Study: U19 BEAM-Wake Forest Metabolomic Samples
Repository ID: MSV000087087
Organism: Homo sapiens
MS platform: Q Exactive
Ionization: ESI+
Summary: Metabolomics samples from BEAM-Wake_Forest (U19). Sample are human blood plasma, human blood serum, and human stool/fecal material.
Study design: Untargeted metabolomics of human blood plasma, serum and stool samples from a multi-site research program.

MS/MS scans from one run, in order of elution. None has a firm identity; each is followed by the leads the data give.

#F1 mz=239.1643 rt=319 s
179.1434 100 C12H19O+ loss of C2H4O2
90.9767 56
239.1645 41 precursor
180.1466 14
123.0807 11 C8H11O+
69.0703 9 C5H9+
100.1121 9
109.1014 8 C8H13+
193.1591 8 C13H21O+ loss of CH2O2
95.0855 5 C7H11+
81.0701 5 C6H9+
57.0704 4 C4H9+
161.1323 4 C12H17+ loss of C2H6O3
89.0597 4
91.8898 4
133.1017 4
121.1014 4
83.0857 4
119.0859 4
167.1552 3
97.1014 3
197.0485 3
Identity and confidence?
[M+H]+ of C14H22O3; a weak lead is 3,4-Dimethyl-5-pentyl-2-furanpropanoic acid, CCCCCc1oc(CCC(=O)O)c(C)c1C or something close to it. Confidence 0.51.
Ranked candidates for C14H22O3 [M+H]+: 3,4-Dimethyl-5-pentyl-2-furanpropanoic acid, CCCCCc1oc(CCC(=O)O)c(C)c1C, p=0.19; none of these, p=0.81

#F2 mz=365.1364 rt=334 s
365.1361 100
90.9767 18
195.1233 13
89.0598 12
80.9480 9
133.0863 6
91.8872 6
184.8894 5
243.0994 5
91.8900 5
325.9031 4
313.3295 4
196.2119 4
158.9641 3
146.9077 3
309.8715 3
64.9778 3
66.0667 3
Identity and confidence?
Ion formula C20H22NaO5+; adduct and structure open. This scan alone may not settle the call.

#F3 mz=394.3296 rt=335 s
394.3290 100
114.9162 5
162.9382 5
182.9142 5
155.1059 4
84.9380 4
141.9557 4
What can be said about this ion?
Ion formula C22H45NNaO3+; adduct and structure open. This ion alone may not settle the call.

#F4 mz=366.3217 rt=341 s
89.0598 100
195.1233 44 C8H19O5+
349.2960 42 C19H41O5+ loss of NH3
133.0863 38
57.0704 26 C4H9+
324.0013 23
123.0419 22
264.9884 21
85.1013 15 C6H13+
71.0859 15 C5H11+
184.8893 14
239.0093 11
90.9765 10
361.8268 9
158.9594 9
306.9048 9
177.1128 8
80.9482 8
119.0864 8 C9H11+
137.0578 8
112.9499 7
What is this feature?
[M+NH4]+ of C19H40O5; a weak lead is 2-[2-[2-(2-undecoxyethoxy)ethoxy]ethoxy]ethanol, CCCCCCCCCCCOCCOCCOCCOCCO or something close to it. Likely class: Organooxygen compounds. Confidence 0.60.
Ranked candidates for C19H40O5 [M+NH4]+: 2-[2-[2-(2-undecoxyethoxy)ethoxy]ethoxy]ethanol, CCCCCCCCCCCOCCOCCOCCOCCO, p=0.60; 2-[2-[2-[2-(4-methyldecoxy)ethoxy]ethoxy]ethoxy]ethanol, CCCCCCC(C)CCCOCCOCCOCCOCCO, p=0.03; none of these, p=0.37

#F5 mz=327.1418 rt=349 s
98.9843 100
90.9767 23
123.0419 13 C5H8NaO2+
244.0144 13
174.9924 12
171.9930 10
121.0627 9 C6H10NaO+
137.0575 9 C6H10NaO2+
217.7582 8
85.1013 8 C6H13+
116.9507 8
69.0702 7 C5H9+
237.9369 7
319.8146 7
135.0796 7
89.0598 7 C4H9O2+
93.0699 7 C7H9+
134.9948 7
79.0696 6
110.9103 6
Which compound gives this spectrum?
Tentative composition C14H24NaO7+. This spectrum alone may not be enough to confirm it. Confidence 0.72.

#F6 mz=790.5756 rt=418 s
184.0738 100
146.9820 53 C2H5NaO4P+
86.0965 43 C5H12N+
57.0704 25 C4H9+
85.1013 18 C6H13+
71.0859 15 C5H11+
57.0340 9 C3H5O+
164.0083 9 C2H8NNaO4P+
120.9663 7
721.7064 5
95.0856 5 C7H11+
193.9068 5
626.5586 4
355.3074 4
282.1212 4
471.6751 4
499.5485 4
93.0700 4 C7H9+
362.6510 4
232.0351 4 C6H12NNaO5P+
318.7410 4
114.8622 4
Annotation?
Tentative composition C44H82NNaO7P+. Likely class: Glycerophospholipids. Confidence 0.56.

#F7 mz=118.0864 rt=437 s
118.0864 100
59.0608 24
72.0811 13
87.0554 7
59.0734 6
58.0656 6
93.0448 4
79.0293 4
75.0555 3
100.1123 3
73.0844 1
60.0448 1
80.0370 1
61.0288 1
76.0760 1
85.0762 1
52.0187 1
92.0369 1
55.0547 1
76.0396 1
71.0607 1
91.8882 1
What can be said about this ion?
Ion formula C5H12NO2+; adduct and structure open.

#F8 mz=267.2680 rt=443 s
90.9767 100
57.0704 39 C4H9+
95.0856 36 C7H11+
71.0858 28 C5H11+
81.0701 27 C6H9+
69.0702 18 C5H9+
158.9640 18
83.0856 17 C6H11+
85.1013 17 C6H13+
67.0546 15 C5H7+
109.1013 15 C8H13+
97.1014 13 C7H13+
209.0785 11
121.1015 11 C9H13+
123.0809 10
107.0856 8 C8H11+
55.0548 7 C4H7+
137.0966 7
123.0416 7
176.0330 7
145.1015 6
167.0821 6
Best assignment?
Tentative composition C18H35O+. This scan alone may not settle the call. Confidence 0.84.
Ranked candidates for C18H34O [M+H]+: octadec-1-yn-3-ol, C#CC(O)CCCCCCCCCCCCCCC, p=0.04; octadec-1-en-5-one, C=CCCC(=O)CCCCCCCCCCCCC, p=0.04; octadec-17-en-6-one, C=CCCCCCCCCCCC(=O)CCCCC, p=0.03; none of these, p=0.89

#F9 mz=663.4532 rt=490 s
495.2664 100 C30H40O4P+
439.2031 80 C26H32O4P+
383.1414 67 C22H24O4P+
57.0704 59 C4H9+
327.0787 35 C18H16O4P+
551.3306 35 C34H48O4P+
496.2708 33
440.2069 19
552.3346 13
251.0457 8
441.2105 8
316.7419 8
99.8926 7
82.9772 7
76.0808 6
64.0679 6
Annotation?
Likely Tris(2,4-di-tert-butylphenyl)phosphate, CC(C)(C)c1ccc(OP(=O)(Oc2ccc(C(C)(C)C)cc2C(C)(C)C)Oc2ccc(C(C)(C)C)cc2C(C)(C)C)c(C(C)(C)C)c1 (C42H63O4P, [M+H]+). Likely class: Organic phosphoric acids and derivatives. Confidence 0.82.
Ranked candidates for C42H63O4P [M+H]+: Tris(2,4-di-tert-butylphenyl)phosphate, CC(C)(C)c1ccc(OP(=O)(Oc2ccc(C(C)(C)C)cc2C(C)(C)C)Oc2ccc(C(C)(C)C)cc2C(C)(C)C)c(C(C)(C)C)c1, p=0.82; none of these, p=0.18

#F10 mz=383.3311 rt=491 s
383.3311 100 precursor
81.0701 18 C6H9+
247.2422 16 C18H31+
95.0856 14 C7H11+
135.1172 10 C10H15+
163.1482 9 C12H19+
161.0964 8 C11H13O+
175.1121 8 C12H15O+
121.1015 6 C9H13+
109.1014 6 C8H13+
149.1328 5 C11H17+
107.0857 5 C8H11+
97.0649 5 C6H9O+
71.0859 4 C5H11+
69.0702 4 C5H9+
57.0704 4 C4H9+
83.0857 3 C6H11+
123.1170 3 C9H15+
97.1012 3 C7H13+
149.0963 3 C10H13O+
93.0699 3 C7H9+
163.1118 3 C11H15O+
Best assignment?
C27H43O+; most likely C27H42O as [M+H]+. No structure assigned. Likely class: Steroids and steroid derivatives. Confidence 0.82.
Ranked candidates for C27H42O [M+H]+: CC(C)CCCC(C)C1CCC2C3=CC=C4CC(=O)CCC4(C)C3CCC21C, p=0.30; none of these, p=0.70
